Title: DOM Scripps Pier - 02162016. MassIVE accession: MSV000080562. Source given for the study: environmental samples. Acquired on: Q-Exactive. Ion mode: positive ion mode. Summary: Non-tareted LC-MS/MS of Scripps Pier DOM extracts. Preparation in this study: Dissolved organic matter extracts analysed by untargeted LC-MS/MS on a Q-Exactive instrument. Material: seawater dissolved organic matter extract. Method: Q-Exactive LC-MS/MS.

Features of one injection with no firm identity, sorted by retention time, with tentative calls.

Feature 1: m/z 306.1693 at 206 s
96.0808 4 <C6H10N+>
228.1394 3 <C15H18NO+ (C2H6O3 lost)>
256.1341 4 <C16H18NO2+ (CH6O2 lost)>
260.1663 3
262.1816 3 <C16H24NO2+ (CO2 lost)>
271.1165 3
274.1470 9
288.1255 5
288.1598 10 <C17H22NO3+ (H2O lost)>
306.1700 100 <C17H24NO4+ (precursor)>
Ion C17H24NO4+, likely [M+H]+ of C17H23NO4; structure open. Estimated probability 0.85.

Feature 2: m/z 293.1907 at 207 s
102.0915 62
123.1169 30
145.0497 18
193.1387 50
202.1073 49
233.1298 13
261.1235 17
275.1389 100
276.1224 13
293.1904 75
Low-mass fragments fit 123.1169 C9H15+, 102.0915 C5H12NO+. Formula: undetermined. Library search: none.

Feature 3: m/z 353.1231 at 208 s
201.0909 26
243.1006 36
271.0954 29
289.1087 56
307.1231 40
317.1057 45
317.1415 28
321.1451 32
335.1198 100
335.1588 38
Formula: undetermined. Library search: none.

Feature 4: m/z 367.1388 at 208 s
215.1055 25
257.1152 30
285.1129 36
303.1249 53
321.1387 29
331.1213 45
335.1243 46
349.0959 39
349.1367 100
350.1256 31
Formula: undetermined. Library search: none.

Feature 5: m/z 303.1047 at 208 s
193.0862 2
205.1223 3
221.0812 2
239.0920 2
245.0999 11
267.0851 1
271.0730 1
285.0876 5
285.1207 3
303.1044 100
Best ion formula, uncertain: C11H20NaO8+. A better scan would help confirm this.

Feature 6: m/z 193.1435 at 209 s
91.0542 12 <C7H7+ (C2H14O4 lost)>
105.0700 13 <C8H9+ (CH12O4 lost)>
117.0912 100 <C6H13O2+ (C3H8O2 lost)>
119.0857 17
133.0648 10
147.0442 15
147.0555 11
147.0808 25
165.0904 13
176.0709 16
Ion C9H21O4+, likely [M+H]+ of C9H20O4; structure open. Estimated probability 0.89.

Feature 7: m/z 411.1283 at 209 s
273.1126 40 <C16H17O4+ (C3H6O6 lost)>
301.1081 50 <C17H17O5+ (C2H6O5 lost)>
319.1198 43
329.1022 64 <C18H17O6+ (CH6O4 lost)>
329.1396 46
347.1149 79
365.1268 57
375.1049 74
393.1190 100 <C19H21O9+ (H2O lost)>
411.1316 75 <C19H23O10+ (precursor)>
Ion C19H23O10+, likely [M+H]+ of C19H22O10; structure open. Estimated probability 0.85.

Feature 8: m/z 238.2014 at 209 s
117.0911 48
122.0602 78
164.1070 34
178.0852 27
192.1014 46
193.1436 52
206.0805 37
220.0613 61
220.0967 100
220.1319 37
Best ion formula, uncertain: C11H28NO4+. A better scan would help confirm this.

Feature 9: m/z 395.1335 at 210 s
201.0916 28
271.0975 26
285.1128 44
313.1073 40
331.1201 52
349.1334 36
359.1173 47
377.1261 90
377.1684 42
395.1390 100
Formula: undetermined. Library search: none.

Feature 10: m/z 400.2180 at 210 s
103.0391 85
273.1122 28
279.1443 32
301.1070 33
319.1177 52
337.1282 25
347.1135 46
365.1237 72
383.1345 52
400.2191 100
The ion is C16H34NO10+. Much of the strong signal is not assigned to this ion.

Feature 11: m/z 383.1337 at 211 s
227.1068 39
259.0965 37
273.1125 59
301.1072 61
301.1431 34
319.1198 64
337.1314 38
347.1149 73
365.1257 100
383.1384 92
Formula candidates: C19H19N4O5+ 0.11. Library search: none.

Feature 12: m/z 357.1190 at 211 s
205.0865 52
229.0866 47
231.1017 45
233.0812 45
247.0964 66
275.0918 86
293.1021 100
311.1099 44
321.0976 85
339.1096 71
Mass differences fit H2O to 339.1096, 2 H2O to 321.0976, CH2O2 + H2O to 293.1021. Formula candidates: C16H21O9+ 0.83; C17H17N4O5+ 0.16. Top candidate: [M+H]+ of C16H20O9. If C16H21O9+: main product ions: 321.0976 C16H17O7+, 293.1021 C15H17O6+, 275.0918 C15H15O5+, 247.0964 C14H15O4+, 233.0812 C13H13O4+, 231.1017 C14H15O3+, 229.0866 C14H13O3+, 205.0865 C12H13O3+. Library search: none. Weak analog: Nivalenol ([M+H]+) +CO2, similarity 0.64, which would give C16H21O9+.

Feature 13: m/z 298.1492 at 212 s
103.0391 17 <C4H7O3+ (C7H17NO5 lost)>
103.0755 18 <C5H11O2+ (C6H13NO6 lost)>
117.0548 100 <C5H9O3+ (C6H15NO5 lost)>
161.0814 6 <C7H13O4+ (C4H11NO4 lost)>
223.1181 10 <C9H19O6+ (C2H5NO2 lost)>
235.1178 5 <C10H19O6+ (CH5NO2 lost)>
280.0828 4
280.1188 9
280.1888 4
281.1229 6 <C11H21O8+ (NH3 lost)>
Tentatively COC(=O)COCCOCCOCCOCC(=O)O (C11H20O8, [M+NH4]+). Class: Carboxylic acids and derivatives. Estimated probability 0.55.
Candidates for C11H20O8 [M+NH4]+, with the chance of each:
- COC(=O)COCCOCCOCCOCC(=O)O 55%
- something else 45%

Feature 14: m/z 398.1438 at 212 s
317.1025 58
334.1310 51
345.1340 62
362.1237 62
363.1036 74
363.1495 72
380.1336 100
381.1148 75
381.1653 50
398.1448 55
Best ion formula, uncertain: C18H24NO9+. A better scan would help confirm this.

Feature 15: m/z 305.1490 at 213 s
213.0918 4 <C14H13O2+ (C2H8N2O2 lost)>
245.1312 6
259.1046 6
259.1395 4
273.0876 4
273.1236 24 <C15H17N2O3+ (CH4O lost)>
287.1007 12
287.1382 11
288.1407 4
305.1503 100 <C16H21N2O4+ (precursor)>
Ion C16H21N2O4+, likely [M+H]+ of C16H20N2O4; structure open. Estimated probability 0.86.
Candidates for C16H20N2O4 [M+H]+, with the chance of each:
- Tomaymycin, CC=C1CC2C(OC)Nc3cc(O)c(OC)cc3C(=O)N2C1 42%
- something else 58%

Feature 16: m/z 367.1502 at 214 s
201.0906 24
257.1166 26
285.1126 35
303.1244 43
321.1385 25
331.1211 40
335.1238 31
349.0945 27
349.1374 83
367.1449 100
Best ion formula, uncertain: C17H23N2O7+. This ion alone may not settle the call.

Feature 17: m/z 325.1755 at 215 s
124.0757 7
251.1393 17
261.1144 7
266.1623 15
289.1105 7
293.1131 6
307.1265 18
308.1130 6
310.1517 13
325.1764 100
Likely metal adduct ion. Estimated probability 0.64.

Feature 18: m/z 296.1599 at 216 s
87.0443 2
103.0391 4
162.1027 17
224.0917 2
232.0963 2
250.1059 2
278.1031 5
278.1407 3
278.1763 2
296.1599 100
Low-mass fragments fit 162.1027 C9H12N3+, 103.0391 C4H7O3+, 87.0443 C4H7O2+. Formula: undetermined. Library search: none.

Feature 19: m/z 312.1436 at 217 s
234.1118 14
248.0926 13 <C13H14NO4+ (C2H8O2 lost)>
262.1076 20 <C14H16NO4+ (CH6O2 lost)>
266.1388 28 <C14H20NO4+ (CH2O2 lost)>
276.0894 12
276.1215 14
280.1173 31 <C14H18NO5+ (CH4O lost)>
294.0974 32
294.1338 40 <C15H20NO5+ (H2O lost)>
312.1453 100 <C15H22NO6+ (precursor)>
Ion C15H22NO6+, likely [M+H]+ of C15H21NO6; structure open. Estimated probability 0.78.

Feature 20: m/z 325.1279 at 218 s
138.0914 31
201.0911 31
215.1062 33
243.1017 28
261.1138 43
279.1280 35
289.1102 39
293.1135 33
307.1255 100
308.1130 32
Low-mass fragments fit 138.0914 C8H12NO+. Formula: undetermined. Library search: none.

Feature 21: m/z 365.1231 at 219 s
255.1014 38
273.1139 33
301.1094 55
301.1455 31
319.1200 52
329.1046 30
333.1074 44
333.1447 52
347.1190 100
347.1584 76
Formula: undetermined. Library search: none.

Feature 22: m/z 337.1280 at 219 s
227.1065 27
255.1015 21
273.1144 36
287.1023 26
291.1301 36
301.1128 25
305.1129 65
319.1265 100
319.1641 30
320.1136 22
Formula: undetermined. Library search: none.

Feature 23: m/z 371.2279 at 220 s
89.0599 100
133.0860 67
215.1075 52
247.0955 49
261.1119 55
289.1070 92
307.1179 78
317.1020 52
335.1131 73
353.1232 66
[M+H]+ of C16H34O9; probably Octaethylene glycol, OCCOCCOCCOCCOCCOCCOCCOCCO or a near isomer. Much of the strong signal is not assigned to this ion.

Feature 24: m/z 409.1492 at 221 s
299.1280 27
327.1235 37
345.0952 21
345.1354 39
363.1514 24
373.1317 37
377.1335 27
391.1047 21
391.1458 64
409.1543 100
Formula: undetermined. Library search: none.

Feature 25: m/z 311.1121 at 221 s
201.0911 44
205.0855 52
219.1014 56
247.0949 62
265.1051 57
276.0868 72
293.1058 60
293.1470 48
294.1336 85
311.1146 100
Probably not a sample metabolite as such: calcium adduct ion, CaC9H23N2O7+. Estimated probability 0.56.

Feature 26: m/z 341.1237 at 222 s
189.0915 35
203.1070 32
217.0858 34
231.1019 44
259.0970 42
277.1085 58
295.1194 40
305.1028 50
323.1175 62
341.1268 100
Mass differences fit 2 H2O to 305.1028, CH2O2 to 295.1194, CH2O2 + H2O to 277.1085. Formula: undetermined. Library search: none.

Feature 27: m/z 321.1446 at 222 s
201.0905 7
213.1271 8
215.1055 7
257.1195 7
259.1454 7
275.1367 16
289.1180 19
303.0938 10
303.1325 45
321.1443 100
Best ion formula, uncertain: C16H21N2O5+.

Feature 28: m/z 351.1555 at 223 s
259.1320 13
287.0934 13
287.1292 21
305.1064 14
305.1422 15
315.1248 16
319.1288 26 <C16H19N2O5+ (CH4O lost)>
333.1022 21
333.1416 39
351.1540 100 <C17H23N2O6+ (precursor)>
Best ion formula, uncertain: C17H23N2O6+. Estimated probability 0.85.

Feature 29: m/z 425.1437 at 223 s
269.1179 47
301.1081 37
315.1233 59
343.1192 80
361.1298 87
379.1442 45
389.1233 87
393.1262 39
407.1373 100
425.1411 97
Probably not a sample metabolite as such: calcium adduct ion, CaC15H31NO8S+. Estimated probability 0.70.

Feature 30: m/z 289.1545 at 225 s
97.0649 3
228.1595 3
229.1347 10 <C14H17N2O+ (C2H4O2 lost)>
242.1045 2
257.1286 100 <C15H17N2O2+ (CH4O lost)>
271.1076 18
271.1426 3
289.1555 53 <C16H21N2O3+ (precursor)>
Tentatively COC(=O)c1ccc(C)cc1C1=NC(C)(C(C)C)C(=O)N1 (C16H20N2O3, [M+H]+). Estimated probability 0.62.
Candidates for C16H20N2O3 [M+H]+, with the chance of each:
- COC(=O)c1ccc(C)cc1C1=NC(C)(C(C)C)C(=O)N1 62%
- Imazamethabenz methyl (meta), COC(=O)c1cc(C)ccc1C1=NC(C)(C(C)C)C(=O)N1 16%
- Rollipyrrole, C=CC1=C(C)C(=O)NC1(C=C1NC(=O)C(CC)=C1C)OC 6%
- CCC1=C(C)C(=O)NC1=Cc1[nH]c(C)c(C(=O)OC)c1C 4%
- something else 12%
